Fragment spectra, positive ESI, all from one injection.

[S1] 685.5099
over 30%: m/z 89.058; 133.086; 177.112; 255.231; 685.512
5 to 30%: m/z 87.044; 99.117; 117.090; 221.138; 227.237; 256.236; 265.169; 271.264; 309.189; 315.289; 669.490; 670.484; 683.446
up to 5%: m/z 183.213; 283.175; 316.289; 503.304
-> Assigned ions: 315.289 C19H39O3+, 255.231 C16H31O2+, 221.138 C10H21O5+, 177.112 C8H17O4+, 133.086 C6H13O3+, 87.044 C4H7O2+. C35H73O12+; most likely C35H72O12 as [M+H]+. No structure assigned. Class: Organooxygen compounds. tR 411 s.
Chance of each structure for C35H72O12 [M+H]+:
  CCCCCCCCCCCCCOCCOCCOCCOCCOCCOCCOCCOCCOCCOCCOCCO (0.32)
  something else (0.68)

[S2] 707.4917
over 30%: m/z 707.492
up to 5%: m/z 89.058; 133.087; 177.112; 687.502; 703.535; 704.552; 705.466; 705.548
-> Ion formula probably C35H72NaO12+. Another ion of the same compound would help confirm this. tR 409 s.

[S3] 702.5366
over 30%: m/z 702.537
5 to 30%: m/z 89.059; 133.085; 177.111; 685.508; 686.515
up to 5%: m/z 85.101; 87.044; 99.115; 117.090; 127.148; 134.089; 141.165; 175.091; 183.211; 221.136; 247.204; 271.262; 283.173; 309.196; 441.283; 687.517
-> Losses from the precursor: NH3 to 685.508. Assigned ions: 685.508 C35H73O12+, 177.111 C8H17O4+, 89.059 C4H9O2+. [M+NH4]+ of C35H72O12; a weak lead is CCCCCCCCCCCCCOCCOCCOCCOCCOCCOCCOCCOCCOCCOCCOCCO or something close to it. Class: Organooxygen compounds. tR 411 s.
Chance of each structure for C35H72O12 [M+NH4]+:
  CCCCCCCCCCCCCOCCOCCOCCOCCOCCOCCOCCOCCOCCOCCOCCO (0.41)
  CC(C)CCCCCCCCCCOCCOCCOCCOCCOCCOCCOCCOCCOCCOCCOCCO (0.07)
  something else (0.52)

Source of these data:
Source: Homo sapiens
Instrument: maXis
Study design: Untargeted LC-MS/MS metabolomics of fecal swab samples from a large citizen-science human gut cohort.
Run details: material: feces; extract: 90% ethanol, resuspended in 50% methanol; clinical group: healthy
Dataset: AmericanGut3K dataset
